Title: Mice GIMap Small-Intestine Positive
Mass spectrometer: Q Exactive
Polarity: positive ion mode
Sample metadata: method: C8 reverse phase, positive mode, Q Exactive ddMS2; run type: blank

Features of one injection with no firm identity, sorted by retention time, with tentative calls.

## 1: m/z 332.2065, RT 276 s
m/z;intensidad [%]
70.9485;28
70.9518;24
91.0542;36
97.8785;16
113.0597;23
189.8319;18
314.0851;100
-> By mass alone: 113.0597 C6H9O2+, 91.0542 C7H7+.

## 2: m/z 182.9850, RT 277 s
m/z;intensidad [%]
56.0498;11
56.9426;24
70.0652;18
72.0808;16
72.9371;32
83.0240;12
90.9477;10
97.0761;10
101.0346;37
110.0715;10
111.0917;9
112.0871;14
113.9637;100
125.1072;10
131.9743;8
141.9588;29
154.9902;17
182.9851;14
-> Reads as iron adduct ion (FeC5H7N2O2+). Estimated probability 0.89.

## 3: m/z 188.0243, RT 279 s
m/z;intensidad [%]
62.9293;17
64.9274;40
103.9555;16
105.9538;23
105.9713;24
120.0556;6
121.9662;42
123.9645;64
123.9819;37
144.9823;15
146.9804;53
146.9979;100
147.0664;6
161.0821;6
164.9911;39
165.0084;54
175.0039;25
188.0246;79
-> Reads as iron adduct ion (FeC5H12N2O2+). Estimated probability 0.81.

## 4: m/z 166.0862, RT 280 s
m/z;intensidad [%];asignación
56.0498;2;
70.0652;2;
83.0604;7;
93.0698;2;
103.0543;7;C8H7+
107.0493;3;
107.0604;4;
109.0761;2;
120.0567;3;
120.0808;100;C8H10N+ phenylalanine immonium
121.0647;2;
123.0916;2;
124.0870;40;
125.0710;3;
125.0823;4;
131.0492;3;
148.0868;2;
166.0858;4;precursor
-> [M+H]+ of C9H11NO2, probably Phenylalanine, NC(Cc1ccccc1)C(=O)O. Class: Carboxylic acids and derivatives. Estimated probability 0.89.
Candidates for C9H11NO2 [M+H]+, with the chance of each: Phenylalanine, NC(Cc1ccccc1)C(=O)O: 0.89; other: 0.11

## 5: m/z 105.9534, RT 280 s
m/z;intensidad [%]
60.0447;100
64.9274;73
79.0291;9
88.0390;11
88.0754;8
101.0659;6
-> No annotation.

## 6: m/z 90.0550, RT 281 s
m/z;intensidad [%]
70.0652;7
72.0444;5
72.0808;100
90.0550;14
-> The ion is C3H8NO2+. Some main peaks are unassigned, so the spectrum may be mixed.

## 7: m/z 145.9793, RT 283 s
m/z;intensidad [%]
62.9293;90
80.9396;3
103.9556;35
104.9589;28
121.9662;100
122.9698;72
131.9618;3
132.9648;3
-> Likely inorganic or metal-containing ion. Estimated probability 0.80.

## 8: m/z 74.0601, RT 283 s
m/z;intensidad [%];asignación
56.0498;37;C3H6N+
57.0338;6;C3H5O+
57.0450;2;
57.0701;2;
74.0601;100;precursor
-> Tentatively Aminoacetone, CC(=O)CN (C3H7NO, [M+H]+). Estimated probability 0.52.
Candidates for C3H7NO [M+H]+, with the chance of each: Aminoacetone, CC(=O)CN: 0.52; other: 0.48

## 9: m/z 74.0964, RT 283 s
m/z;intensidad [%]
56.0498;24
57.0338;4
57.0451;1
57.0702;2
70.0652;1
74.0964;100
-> Best ion formula, uncertain: C4H12N+.

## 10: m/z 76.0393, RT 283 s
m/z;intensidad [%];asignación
58.0290;17;C2H4NO+
58.0654;8;
59.0368;55;
76.0393;100;precursor
-> C2H6NO2+; most likely C2H5NO2 as [M+H]+. No structure assigned. Estimated probability 0.99.
Candidates for C2H5NO2 [M+H]+, with the chance of each: aci-nitroethane, CC=[N+]([O-])O: 0.22; Acetohydroxamic acid, CC(=O)NO: 0.11; N-hydroxy-N-methylformamide, CN(O)C=O: 0.04; N-methoxymethanimine oxide, C=[N+]([O-])OC: 0.03; other: 0.60

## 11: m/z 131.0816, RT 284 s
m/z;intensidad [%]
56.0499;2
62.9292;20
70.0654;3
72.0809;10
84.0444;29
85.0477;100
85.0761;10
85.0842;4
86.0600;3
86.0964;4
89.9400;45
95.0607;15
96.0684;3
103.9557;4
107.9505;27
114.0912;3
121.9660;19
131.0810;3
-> Best ion formula, uncertain: C5H11N2O2+. Some main peaks are unassigned, so the spectrum may be mixed.

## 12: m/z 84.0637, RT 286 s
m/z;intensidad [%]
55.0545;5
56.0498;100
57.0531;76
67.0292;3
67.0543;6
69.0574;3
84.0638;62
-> Neutral losses: HCN to 57.0531.

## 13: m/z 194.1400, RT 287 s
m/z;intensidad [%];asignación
58.0654;22;C3H8N+
70.0653;34;C4H8N+
81.0448;22;C4H5N2+
83.0604;33;C4H7N2+
85.0761;36;C4H9N2+
95.0604;24;C5H7N2+
109.0761;25;C6H9N2+
110.0713;54;C5H8N3+
111.0916;55;C6H11N2+
112.0869;59;C5H10N3+
114.0664;24;
120.0807;43;
135.0442;65;
136.0871;89;C7H10N3+
151.0977;36;C7H11N4+
153.1136;54;C7H13N4+
177.1138;35;
194.1403;100;precursor
-> Best ion formula, uncertain: C9H16N5+. Estimated probability 0.83.

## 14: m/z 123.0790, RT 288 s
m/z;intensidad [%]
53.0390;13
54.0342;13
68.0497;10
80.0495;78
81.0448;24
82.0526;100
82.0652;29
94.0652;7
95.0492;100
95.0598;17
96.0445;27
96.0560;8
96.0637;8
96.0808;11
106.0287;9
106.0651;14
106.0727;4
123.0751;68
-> By mass alone: 96.0560 C4H6N3+, 95.0492 C6H7O+, 94.0652 C6H8N+, 82.0652 C5H8N+, 81.0448 C4H5N2+, 80.0495 C5H6N+, 68.0497 C4H6N+, 54.0342 C3H4N+, 53.0390 C4H5+.

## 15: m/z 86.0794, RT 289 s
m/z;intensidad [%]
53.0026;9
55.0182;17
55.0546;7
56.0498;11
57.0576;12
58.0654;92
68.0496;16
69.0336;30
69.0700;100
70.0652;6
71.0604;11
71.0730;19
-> Best ion formula, uncertain: C4H9N2+. What was isolated is the M+1 isotope of that ion.

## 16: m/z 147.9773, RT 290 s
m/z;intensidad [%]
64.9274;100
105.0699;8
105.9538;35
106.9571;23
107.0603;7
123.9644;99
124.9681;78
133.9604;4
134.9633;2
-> Likely inorganic or metal-containing ion. Estimated probability 0.80.

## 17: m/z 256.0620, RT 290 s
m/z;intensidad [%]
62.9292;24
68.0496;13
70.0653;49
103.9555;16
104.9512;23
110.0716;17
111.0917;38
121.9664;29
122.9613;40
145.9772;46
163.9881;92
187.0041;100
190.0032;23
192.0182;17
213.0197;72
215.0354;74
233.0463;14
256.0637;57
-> Reads as iron adduct ion (FeC8H16N4O2+). Estimated probability 0.88.

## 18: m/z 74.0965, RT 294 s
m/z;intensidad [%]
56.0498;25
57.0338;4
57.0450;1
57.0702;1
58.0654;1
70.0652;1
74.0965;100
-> Best ion formula, uncertain: C4H12N+.

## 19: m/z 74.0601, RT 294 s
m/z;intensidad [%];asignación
56.0498;39;C3H6N+
57.0338;6;C3H5O+
57.0450;1;
57.0702;2;
74.0601;100;precursor
-> Tentatively Aminoacetone, CC(=O)CN (C3H7NO, [M+H]+). Estimated probability 0.52.
Candidates for C3H7NO [M+H]+, with the chance of each: Aminoacetone, CC(=O)CN: 0.52; other: 0.48

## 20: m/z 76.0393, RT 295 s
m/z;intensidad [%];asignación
58.0291;18;C2H4NO+
58.0655;8;
59.0369;56;
76.0394;100;precursor
-> C2H6NO2+; most likely C2H5NO2 as [M+H]+. No structure assigned. Estimated probability 0.99.
Candidates for C2H5NO2 [M+H]+, with the chance of each: aci-nitroethane, CC=[N+]([O-])O: 0.22; Acetohydroxamic acid, CC(=O)NO: 0.11; N-hydroxy-N-methylformamide, CN(O)C=O: 0.04; N-methoxymethanimine oxide, C=[N+]([O-])OC: 0.03; other: 0.60

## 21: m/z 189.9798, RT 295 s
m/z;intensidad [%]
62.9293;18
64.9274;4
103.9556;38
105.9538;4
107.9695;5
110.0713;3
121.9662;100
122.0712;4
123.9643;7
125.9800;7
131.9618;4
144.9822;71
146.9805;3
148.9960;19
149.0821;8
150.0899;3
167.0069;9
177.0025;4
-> Likely inorganic or metal-containing ion. This scan alone may not settle the call. Estimated probability 0.78.

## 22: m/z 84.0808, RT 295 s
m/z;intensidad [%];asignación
55.0546;2;C4H7+
56.0498;43;C3H6N+
57.0532;32;
67.0292;1;
67.0544;3;C5H7+
69.0575;1;
84.0808;100;precursor
-> C5H10N+; most likely C5H9N as [M+H]+. No structure assigned. Estimated probability 0.75.

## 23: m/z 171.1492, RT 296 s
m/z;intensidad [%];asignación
55.0546;17;C4H7+
56.0499;4;
59.0607;4;C2H7N2+
70.0651;5;C4H8N+
72.0445;93;C3H6NO+
72.0809;10;C4H10N+
83.0856;21;C6H11+
84.0445;82;C4H6NO+
86.0966;5;C5H12N+
89.0710;86;C3H9N2O+
110.0712;5;
111.0915;3;
113.1074;12;C6H13N2+
121.9661;3;
129.0657;3;
130.0500;56;
154.1336;6;
171.1492;100;precursor
-> Best ion formula, uncertain: C9H19N2O+. Estimated probability 0.57.

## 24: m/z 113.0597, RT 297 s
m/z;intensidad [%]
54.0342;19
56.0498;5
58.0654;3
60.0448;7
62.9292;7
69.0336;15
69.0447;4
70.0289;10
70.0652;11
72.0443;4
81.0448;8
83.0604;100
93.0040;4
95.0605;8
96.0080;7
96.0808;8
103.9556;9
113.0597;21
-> By mass alone: 83.0604 C4H7N2+, 81.0448 C4H5N2+, 70.0289 C3H4NO+, 69.0336 C4H5O+, 54.0342 C3H4N+.

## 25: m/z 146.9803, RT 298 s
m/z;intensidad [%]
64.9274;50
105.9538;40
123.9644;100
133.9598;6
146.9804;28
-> Likely inorganic or metal-containing ion. Estimated probability 0.80.
